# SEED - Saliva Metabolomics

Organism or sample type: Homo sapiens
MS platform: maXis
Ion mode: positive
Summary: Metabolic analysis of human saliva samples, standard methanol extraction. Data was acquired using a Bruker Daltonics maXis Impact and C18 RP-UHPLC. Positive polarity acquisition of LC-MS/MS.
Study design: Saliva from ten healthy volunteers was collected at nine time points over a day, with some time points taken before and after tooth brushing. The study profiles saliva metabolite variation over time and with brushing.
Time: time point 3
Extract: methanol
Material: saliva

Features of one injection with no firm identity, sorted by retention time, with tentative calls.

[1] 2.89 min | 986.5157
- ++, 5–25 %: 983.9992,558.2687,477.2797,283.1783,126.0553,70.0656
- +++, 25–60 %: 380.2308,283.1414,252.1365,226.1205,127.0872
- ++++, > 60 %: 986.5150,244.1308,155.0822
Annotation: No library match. No formula scored well. By mass alone: 127.0872 C6H11N2O+, 126.0553 C6H8NO2+, 70.0656 C4H8N+.

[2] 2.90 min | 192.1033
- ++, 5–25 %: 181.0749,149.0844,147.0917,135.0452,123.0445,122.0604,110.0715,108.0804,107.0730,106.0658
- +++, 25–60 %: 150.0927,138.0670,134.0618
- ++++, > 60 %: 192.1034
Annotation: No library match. No formula scored well. Neutral losses: C2H2O to 150.0927. By mass alone: 123.0445 C7H7O2+, 122.0604 C7H8NO+, 108.0804 C7H10N+, 106.0658 C7H8N+.

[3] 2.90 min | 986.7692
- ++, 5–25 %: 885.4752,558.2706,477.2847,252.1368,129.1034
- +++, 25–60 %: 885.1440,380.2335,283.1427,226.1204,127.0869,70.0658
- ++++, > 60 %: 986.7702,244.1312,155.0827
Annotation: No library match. No formula scored well. By mass alone: 127.0869 C6H11N2O+, 70.0658 C4H8N+.

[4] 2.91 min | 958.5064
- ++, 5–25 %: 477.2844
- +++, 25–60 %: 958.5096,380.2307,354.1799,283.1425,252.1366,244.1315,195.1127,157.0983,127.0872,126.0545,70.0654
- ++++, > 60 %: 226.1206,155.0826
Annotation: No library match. No formula scored well. By mass alone: 127.0872 C6H11N2O+, 70.0654 C4H8N+.

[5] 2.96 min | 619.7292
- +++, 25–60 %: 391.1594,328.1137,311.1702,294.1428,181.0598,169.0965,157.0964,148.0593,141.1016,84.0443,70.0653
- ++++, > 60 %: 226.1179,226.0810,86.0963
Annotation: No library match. No formula scored well. By mass alone: 86.0963 C5H12N+, 84.0443 C4H6NO+, 70.0653 C4H8N+.

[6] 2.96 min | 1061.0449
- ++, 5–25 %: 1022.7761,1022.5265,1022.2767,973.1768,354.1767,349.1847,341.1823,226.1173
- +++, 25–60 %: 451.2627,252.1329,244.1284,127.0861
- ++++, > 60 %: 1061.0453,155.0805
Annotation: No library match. No formula scored well.

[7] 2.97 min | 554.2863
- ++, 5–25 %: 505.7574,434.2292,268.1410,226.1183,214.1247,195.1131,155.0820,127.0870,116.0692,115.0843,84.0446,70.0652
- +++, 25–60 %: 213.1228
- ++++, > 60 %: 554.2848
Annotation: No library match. No formula scored well. By mass alone: 127.0870 C6H11N2O+, 116.0692 C5H10NO2+, 84.0446 C4H6NO+, 70.0652 C4H8N+.

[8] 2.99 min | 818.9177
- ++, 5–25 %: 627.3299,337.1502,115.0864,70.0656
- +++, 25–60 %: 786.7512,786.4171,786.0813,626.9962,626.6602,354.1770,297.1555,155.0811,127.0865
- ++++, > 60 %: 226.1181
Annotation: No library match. No formula scored well. By mass alone: 127.0865 C6H11N2O+, 115.0864 C5H11N2O+, 70.0656 C4H8N+.

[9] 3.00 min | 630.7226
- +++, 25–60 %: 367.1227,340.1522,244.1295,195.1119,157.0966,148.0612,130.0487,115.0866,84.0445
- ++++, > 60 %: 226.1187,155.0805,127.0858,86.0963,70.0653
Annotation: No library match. No formula scored well. By mass alone: 130.0487 C5H8NO3+, 115.0866 C5H11N2O+, 86.0963 C5H12N+, 84.0445 C4H6NO+, 70.0653 C4H8N+.

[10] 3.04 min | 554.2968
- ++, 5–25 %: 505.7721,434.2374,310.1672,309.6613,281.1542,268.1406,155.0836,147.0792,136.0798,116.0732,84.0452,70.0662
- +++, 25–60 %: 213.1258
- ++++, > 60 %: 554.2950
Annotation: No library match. No formula scored well. By mass alone: 84.0452 C4H6NO+.

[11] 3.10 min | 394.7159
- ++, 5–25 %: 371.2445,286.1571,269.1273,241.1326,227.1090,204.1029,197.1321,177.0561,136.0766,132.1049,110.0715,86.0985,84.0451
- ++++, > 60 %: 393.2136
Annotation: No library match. No formula scored well. By mass alone: 84.0451 C4H6NO+.

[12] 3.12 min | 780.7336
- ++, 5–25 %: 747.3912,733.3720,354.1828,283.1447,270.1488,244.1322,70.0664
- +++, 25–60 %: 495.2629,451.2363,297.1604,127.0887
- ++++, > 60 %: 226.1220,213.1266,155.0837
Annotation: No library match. No formula scored well.

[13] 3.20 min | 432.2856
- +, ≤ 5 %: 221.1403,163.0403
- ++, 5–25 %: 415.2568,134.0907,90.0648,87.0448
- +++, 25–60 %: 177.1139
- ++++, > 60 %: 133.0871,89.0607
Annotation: Ion formula probably C20H39N4O6+. What was isolated is the M+1 isotope of that ion.

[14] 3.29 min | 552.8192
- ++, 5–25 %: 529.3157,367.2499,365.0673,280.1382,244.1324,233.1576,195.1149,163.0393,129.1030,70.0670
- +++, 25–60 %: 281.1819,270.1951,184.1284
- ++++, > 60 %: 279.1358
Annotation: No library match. No formula scored well.

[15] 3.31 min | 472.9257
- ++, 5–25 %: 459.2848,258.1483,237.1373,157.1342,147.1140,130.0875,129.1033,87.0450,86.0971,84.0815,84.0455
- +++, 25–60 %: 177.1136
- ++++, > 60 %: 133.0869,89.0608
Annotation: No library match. No formula scored well. By mass alone: 86.0971 C5H12N+, 84.0815 C5H10N+.

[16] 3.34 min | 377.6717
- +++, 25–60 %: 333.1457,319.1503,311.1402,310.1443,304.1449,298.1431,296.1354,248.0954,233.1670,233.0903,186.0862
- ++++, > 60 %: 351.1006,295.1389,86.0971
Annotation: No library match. No formula scored well. By mass alone: 86.0971 C5H12N+.

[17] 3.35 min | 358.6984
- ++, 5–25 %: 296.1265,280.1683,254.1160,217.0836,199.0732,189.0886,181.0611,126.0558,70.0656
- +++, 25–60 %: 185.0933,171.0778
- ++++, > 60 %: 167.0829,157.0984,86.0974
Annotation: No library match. No formula scored well. By mass alone: 70.0656 C4H8N+.

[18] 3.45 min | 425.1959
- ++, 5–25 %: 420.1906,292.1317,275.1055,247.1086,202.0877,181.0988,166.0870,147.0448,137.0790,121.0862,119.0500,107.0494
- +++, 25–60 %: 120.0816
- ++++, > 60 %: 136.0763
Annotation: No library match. No formula scored well. By mass alone: 136.0763 C8H10NO+, 107.0494 C7H7O+.

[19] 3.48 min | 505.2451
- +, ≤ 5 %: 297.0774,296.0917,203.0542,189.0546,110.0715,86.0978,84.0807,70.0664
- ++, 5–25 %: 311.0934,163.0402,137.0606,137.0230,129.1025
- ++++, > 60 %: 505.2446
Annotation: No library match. No formula scored well. By mass alone: 129.1025 C6H13N2O+, 84.0807 C5H10N+.

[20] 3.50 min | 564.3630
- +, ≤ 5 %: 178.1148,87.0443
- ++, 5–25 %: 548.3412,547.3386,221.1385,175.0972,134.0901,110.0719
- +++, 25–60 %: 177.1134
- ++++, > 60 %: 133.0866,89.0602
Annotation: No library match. No formula scored well. Neutral losses: NH3 to 547.3386. By mass alone: 89.0602 C4H9O2+.

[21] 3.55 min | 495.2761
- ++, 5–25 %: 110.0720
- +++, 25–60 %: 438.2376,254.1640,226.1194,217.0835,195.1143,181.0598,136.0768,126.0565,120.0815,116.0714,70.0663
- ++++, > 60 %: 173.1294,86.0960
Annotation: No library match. No formula scored well. By mass alone: 86.0960 C5H12N+.

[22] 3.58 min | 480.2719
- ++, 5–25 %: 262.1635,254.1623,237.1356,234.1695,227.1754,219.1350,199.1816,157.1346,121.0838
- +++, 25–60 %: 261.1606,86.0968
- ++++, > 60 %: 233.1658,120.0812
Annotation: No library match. No formula scored well. By mass alone: 120.0812 C8H10N+, 86.0968 C5H12N+.

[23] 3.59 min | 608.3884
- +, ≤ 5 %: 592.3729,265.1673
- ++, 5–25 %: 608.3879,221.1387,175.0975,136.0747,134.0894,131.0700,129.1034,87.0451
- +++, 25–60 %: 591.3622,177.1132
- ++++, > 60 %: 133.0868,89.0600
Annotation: Composition C26H58NO14+; not identified further.

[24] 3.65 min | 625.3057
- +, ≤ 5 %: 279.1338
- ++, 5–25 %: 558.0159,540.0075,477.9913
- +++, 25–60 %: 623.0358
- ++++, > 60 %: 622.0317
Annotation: Ion formula probably C29H45N4O11+. A better scan would help confirm this. Some main peaks are unassigned, so the spectrum may be mixed.

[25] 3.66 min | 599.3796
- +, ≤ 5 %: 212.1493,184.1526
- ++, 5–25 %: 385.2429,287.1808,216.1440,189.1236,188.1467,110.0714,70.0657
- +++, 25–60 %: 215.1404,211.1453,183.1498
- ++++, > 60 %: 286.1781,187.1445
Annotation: Ion C28H51N6O8+, likely [M+H]+ of C28H50N6O8; structure open.
Fragment ions: 70.0657: C4H8N+; 110.0714: C5H8N3+; 183.1498: C10H19N2O+; 187.1445: C9H19N2O2+; 189.1236: C8H17N2O3+; 215.1404: C13H17N3+•; 286.1781: C18H24NO2+; 385.2429: C18H33N4O5+

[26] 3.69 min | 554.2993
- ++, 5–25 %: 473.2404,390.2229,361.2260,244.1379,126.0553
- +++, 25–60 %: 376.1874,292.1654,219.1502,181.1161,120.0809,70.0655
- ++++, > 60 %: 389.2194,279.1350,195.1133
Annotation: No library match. No formula scored well. By mass alone: 126.0553 C6H8NO2+, 120.0809 C8H10N+, 70.0655 C4H8N+.

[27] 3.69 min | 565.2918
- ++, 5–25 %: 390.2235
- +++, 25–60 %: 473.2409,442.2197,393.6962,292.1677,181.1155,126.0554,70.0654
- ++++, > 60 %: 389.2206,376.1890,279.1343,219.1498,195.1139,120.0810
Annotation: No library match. No formula scored well. By mass alone: 126.0554 C6H8NO2+, 120.0810 C8H10N+, 70.0654 C4H8N+.

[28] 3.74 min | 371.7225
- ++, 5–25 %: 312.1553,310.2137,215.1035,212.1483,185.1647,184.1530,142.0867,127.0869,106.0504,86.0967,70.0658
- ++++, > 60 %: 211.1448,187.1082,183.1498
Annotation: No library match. No formula scored well. By mass alone: 142.0867 C7H12NO2+, 127.0869 C6H11N2O+, 106.0504 C3H8NO3+, 86.0967 C5H12N+, 70.0658 C4H8N+.

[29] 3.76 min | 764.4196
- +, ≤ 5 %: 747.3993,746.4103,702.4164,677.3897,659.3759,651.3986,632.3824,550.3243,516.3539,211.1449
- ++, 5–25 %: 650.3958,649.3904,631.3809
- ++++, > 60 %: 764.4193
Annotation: Ion formula probably C34H59N7NaO11+. This ion alone may not settle the call.
Fragment ions: 702.4164: C33H57N7NaO8+ (CH2O3 lost); 764.4193: precursor
